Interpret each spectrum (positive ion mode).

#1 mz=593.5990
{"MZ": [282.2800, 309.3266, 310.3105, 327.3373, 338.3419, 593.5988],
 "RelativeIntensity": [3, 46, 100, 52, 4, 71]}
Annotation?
Composition C38H77N2O2+; not identified further. tR 25.4 min.

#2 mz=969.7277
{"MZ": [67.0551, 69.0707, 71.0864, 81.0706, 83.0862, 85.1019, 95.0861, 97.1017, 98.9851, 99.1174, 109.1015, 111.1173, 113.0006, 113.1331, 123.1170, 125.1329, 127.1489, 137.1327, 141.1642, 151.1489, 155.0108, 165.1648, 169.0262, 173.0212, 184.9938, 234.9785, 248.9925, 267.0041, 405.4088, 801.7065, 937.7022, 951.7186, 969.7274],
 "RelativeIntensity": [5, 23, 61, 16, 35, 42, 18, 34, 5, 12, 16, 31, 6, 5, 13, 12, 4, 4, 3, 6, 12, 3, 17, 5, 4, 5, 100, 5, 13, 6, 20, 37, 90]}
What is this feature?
Losses from the precursor: H2O to 951.7186. Fragments with one fitting formula: 151.1489 C11H19+, 125.1329 C9H17+, 123.1170 C9H15+, 111.1173 C8H15+, 109.1015 C8H13+, 99.1174 C7H15+, 97.1017 C7H13+, 95.0861 C7H11+, 85.1019 C6H13+, 83.0862 C6H11+, 81.0706 C6H9+, 69.0707 C5H9+. tR 25.5 min.

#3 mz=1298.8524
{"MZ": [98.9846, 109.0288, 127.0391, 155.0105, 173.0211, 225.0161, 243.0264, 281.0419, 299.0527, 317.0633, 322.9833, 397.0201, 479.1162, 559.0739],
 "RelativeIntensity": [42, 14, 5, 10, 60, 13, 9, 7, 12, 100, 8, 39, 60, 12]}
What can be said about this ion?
Fragments with one fitting formula: 127.0391 C6H7O3+, 109.0288 C6H5O2+. tR 25.5 min.

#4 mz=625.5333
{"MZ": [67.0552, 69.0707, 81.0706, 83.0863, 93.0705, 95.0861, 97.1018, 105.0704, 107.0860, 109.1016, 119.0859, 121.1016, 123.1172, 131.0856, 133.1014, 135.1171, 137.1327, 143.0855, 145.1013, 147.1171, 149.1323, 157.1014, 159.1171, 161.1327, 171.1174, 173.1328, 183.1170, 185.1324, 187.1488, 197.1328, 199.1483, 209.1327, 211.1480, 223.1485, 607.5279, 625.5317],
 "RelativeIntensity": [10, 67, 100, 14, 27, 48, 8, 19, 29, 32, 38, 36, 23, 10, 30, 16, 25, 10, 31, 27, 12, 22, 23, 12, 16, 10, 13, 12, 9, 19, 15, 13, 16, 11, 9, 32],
 "assignment": ["C5H7+", "C5H9+", "C6H9+", "C6H11+", "C7H9+", "C7H11+", "C7H13+", "C8H9+", "C8H11+", "C8H13+", "C9H11+", "C9H13+", "C9H15+", "C10H11+", "C10H13+", "C10H15+", "C10H17+", "C11H11+", "C11H13+", "C11H15+", "C11H17+", "C12H13+", "C12H15+", "C12H17+", "C13H15+", "C13H17+", "C14H15+", "C14H17+", "C14H19+", "C15H17+", "C15H19+", "C16H17+", "", "C17H19+", "C45H67+ (H2O lost)", "C45H69O+ (precursor)"]}
Best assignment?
Best ion formula, uncertain: C45H69O+. tR 25.5 min.

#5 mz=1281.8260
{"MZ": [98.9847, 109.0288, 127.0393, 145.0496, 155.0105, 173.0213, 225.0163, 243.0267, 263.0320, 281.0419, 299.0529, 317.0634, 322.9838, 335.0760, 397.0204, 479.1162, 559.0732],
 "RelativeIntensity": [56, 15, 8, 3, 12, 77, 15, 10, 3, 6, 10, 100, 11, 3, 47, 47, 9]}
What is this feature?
Fragments with one fitting formula: 127.0393 C6H7O3+, 109.0288 C6H5O2+. tR 25.5 min.

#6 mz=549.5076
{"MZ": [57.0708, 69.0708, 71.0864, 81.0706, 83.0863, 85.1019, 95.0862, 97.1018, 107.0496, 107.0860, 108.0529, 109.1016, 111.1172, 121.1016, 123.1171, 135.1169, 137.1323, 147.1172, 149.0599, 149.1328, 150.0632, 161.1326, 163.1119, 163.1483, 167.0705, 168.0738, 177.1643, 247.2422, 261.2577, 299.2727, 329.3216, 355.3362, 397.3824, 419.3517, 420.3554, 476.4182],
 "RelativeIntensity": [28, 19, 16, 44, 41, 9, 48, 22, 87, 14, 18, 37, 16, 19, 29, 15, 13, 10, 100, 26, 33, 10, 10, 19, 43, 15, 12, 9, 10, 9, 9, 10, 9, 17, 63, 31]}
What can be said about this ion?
Tentatively Irganox 1076, CCCCCCCCCCCCCCCCCCOC(=O)CCc1cc(C(C)(C)C)c(O)c(C(C)(C)C)c1 or a related isomer (C35H62O3, [M+NH4]+). Likely class: Fatty Acyls. What was isolated is the M+1 isotope of that ion. tR 25.5 min.

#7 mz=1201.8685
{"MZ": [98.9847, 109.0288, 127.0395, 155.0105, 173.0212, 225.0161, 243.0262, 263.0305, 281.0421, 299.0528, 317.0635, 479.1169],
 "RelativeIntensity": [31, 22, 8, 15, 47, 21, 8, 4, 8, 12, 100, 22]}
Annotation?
Fragments with one fitting formula: 127.0395 C6H7O3+, 109.0288 C6H5O2+. tR 25.5 min.

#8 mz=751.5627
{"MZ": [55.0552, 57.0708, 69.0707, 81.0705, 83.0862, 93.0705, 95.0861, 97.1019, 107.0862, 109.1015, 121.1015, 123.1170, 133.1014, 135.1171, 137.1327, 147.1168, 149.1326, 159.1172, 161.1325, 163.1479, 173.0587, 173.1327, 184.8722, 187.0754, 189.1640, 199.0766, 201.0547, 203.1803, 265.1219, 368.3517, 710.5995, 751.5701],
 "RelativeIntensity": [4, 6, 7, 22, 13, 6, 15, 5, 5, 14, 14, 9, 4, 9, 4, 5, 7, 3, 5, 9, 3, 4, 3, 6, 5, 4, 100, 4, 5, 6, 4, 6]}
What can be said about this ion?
Fragments with one fitting formula: 135.1171 C10H15+, 123.1170 C9H15+, 121.1015 C9H13+, 109.1015 C8H13+, 97.1019 C7H13+, 95.0861 C7H11+, 93.0705 C7H9+, 83.0862 C6H11+, 81.0705 C6H9+, 69.0707 C5H9+. tR 25.6 min.

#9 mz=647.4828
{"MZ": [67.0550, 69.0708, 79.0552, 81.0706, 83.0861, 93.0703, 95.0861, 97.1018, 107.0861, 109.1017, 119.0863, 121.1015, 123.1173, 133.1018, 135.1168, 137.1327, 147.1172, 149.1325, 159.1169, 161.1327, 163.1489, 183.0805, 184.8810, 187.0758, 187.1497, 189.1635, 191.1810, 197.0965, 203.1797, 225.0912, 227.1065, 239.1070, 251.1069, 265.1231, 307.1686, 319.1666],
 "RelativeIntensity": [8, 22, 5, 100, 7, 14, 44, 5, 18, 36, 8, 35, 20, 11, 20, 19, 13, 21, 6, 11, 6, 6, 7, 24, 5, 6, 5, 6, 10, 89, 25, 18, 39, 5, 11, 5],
 "assignment": ["C5H7+", "C5H9+", "C6H7+", "C6H9+", "C6H11+", "C7H9+", "C7H11+", "C7H13+", "C8H11+", "C8H13+", "C9H11+", "C9H13+", "C9H15+", "C10H13+", "C10H15+", "C10H17+", "C11H15+", "C11H17+", "C12H15+", "C12H17+", "C12H19+", "C13H11O+", "", "C12H11O2+", "C14H19+", "", "C14H23+", "C14H13O+", "C15H23+", "C15H13O2+", "", "C16H15O2+", "C17H15O2+", "C18H17O2+", "", ""]}
What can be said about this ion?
Best ion formula, uncertain: C46H63O2+. tR 25.6 min.

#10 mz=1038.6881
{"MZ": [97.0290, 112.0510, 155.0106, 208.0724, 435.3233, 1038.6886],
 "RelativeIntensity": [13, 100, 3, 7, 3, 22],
 "assignment": ["C5H5O2+", "C4H6N3O+", "", "C9H10N3O3+", "", "C52H102N3O13P2+ (precursor)"]}
Annotation?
Tentatively CDP-2,3-bis-O-(phytanyl)-glycerol, CC(C)CCCC(C)CCCC(C)CCCC(C)CCOCC(COP(=O)(O)OP(=O)(O)OCC1OC(n2ccc(N)nc2=O)C(O)C1O)OCCC(C)CCCC(C)CCCC(C)CCCC(C)C or a related isomer (C52H101N3O13P2, [M+H]+). tR 25.6 min.
Structure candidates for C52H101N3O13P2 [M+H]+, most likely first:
CDP-2,3-bis-O-(phytanyl)-glycerol, CC(C)CCCC(C)CCCC(C)CCCC(C)CCOCC(COP(=O)(O)OP(=O)(O)OCC1OC(n2ccc(N)nc2=O)C(O)C1O)OCCC(C)CCCC(C)CCCC(C)CCCC(C)C: 0.30
other: 0.70

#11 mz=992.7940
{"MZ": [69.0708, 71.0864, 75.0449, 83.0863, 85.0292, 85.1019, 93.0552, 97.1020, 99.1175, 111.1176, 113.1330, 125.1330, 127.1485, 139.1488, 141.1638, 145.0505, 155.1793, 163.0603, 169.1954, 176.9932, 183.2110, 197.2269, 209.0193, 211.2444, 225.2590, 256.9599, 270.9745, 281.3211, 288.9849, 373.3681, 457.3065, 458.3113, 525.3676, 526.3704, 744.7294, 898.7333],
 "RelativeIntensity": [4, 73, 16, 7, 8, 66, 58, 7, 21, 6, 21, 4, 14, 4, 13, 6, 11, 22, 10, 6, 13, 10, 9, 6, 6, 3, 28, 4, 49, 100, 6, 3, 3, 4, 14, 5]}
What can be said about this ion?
Fragments with one fitting formula: 169.1954 C12H25+, 145.0505 C6H9O4+, 127.1485 C9H19+, 113.1330 C8H17+, 111.1176 C8H15+, 99.1175 C7H15+, 97.1020 C7H13+, 93.0552 C3H9O3+, 85.1019 C6H13+, 85.0292 C4H5O2+, 83.0863 C6H11+, 75.0449 C3H7O2+. tR 25.6 min.

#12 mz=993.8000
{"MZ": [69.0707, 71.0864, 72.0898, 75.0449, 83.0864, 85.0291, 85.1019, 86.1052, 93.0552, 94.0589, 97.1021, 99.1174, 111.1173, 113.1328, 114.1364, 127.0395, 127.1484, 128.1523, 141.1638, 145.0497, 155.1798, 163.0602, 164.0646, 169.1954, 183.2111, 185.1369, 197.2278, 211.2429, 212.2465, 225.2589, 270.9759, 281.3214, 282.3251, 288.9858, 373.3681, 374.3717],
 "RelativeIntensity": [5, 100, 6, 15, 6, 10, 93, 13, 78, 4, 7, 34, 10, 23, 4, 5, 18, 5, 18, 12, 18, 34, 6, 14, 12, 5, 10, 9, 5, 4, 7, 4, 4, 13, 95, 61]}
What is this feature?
Fragments with one fitting formula: 169.1954 C12H25+, 155.1798 C11H23+, 127.1484 C9H19+, 113.1328 C8H17+, 111.1173 C8H15+, 99.1174 C7H15+, 97.1021 C7H13+, 93.0552 C3H9O3+, 85.1019 C6H13+, 85.0291 C4H5O2+, 75.0449 C3H7O2+. tR 25.6 min.

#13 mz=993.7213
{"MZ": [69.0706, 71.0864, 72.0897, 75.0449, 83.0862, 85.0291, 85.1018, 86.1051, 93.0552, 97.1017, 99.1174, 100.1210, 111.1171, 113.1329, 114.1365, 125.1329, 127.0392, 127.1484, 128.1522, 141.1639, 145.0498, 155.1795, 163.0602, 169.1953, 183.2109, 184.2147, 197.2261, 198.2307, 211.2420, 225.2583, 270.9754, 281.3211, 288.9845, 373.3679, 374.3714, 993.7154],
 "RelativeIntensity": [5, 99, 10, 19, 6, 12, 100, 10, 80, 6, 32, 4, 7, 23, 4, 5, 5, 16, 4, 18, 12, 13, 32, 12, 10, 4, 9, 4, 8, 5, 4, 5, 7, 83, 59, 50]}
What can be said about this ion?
Fragments with one fitting formula: 127.1484 C9H19+, 113.1329 C8H17+, 111.1171 C8H15+, 99.1174 C7H15+, 97.1017 C7H13+, 93.0552 C3H9O3+, 85.1018 C6H13+, 85.0291 C4H5O2+, 83.0862 C6H11+, 75.0449 C3H7O2+, 71.0864 C5H11+. tR 25.7 min.

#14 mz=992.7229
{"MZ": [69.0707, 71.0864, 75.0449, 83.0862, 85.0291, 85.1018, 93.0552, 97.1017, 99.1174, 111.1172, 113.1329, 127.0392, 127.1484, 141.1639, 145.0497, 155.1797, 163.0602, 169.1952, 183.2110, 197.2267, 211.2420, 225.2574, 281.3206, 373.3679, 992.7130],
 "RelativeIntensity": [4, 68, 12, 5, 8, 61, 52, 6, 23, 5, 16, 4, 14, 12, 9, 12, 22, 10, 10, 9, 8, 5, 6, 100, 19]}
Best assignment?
Fragments with one fitting formula: 127.1484 C9H19+, 113.1329 C8H17+, 111.1172 C8H15+, 99.1174 C7H15+, 97.1017 C7H13+, 93.0552 C3H9O3+, 85.1018 C6H13+, 85.0291 C4H5O2+, 75.0449 C3H7O2+, 71.0864 C5H11+. tR 25.7 min.

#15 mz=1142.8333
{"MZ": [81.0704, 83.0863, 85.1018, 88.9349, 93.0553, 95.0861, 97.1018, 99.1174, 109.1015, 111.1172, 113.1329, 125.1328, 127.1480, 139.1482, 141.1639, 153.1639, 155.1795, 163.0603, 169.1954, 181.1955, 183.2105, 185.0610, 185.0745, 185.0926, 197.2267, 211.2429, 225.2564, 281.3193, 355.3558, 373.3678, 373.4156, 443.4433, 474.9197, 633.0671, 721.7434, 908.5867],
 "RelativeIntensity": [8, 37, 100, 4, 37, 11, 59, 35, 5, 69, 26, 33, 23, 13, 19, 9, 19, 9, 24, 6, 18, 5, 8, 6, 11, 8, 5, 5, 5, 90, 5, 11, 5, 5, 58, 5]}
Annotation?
Fragments with one fitting formula: 169.1954 C12H25+, 125.1328 C9H17+, 113.1329 C8H17+, 111.1172 C8H15+, 109.1015 C8H13+, 99.1174 C7H15+, 97.1018 C7H13+, 95.0861 C7H11+, 93.0553 C3H9O3+, 85.1018 C6H13+, 83.0863 C6H11+, 81.0704 C6H9+. tR 25.7 min.

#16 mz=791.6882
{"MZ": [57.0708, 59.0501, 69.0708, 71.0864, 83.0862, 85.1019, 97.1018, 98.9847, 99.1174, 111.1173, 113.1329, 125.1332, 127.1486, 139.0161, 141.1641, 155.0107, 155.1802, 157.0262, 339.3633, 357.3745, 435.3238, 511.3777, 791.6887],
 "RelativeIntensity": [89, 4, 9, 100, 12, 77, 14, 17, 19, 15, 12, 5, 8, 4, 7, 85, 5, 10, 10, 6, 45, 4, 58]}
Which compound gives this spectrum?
Fragments with one fitting formula: 155.1802 C11H23+, 141.1641 C10H21+, 127.1486 C9H19+, 125.1332 C9H17+, 113.1329 C8H17+, 111.1173 C8H15+, 99.1174 C7H15+, 97.1018 C7H13+, 85.1019 C6H13+, 83.0862 C6H11+. tR 25.7 min.

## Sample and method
Organism: Halapricum desulfurican
Instrument: Q Exactive
Study design: Intact polar lipids of haloarchaea isolated from hypersaline lakes were profiled by LC-MS/MS. Each species or strain was run once, so the design compares organisms without replicates.
Strain: HSR12-1
Material: archaeal cells, intact polar lipids
Dataset: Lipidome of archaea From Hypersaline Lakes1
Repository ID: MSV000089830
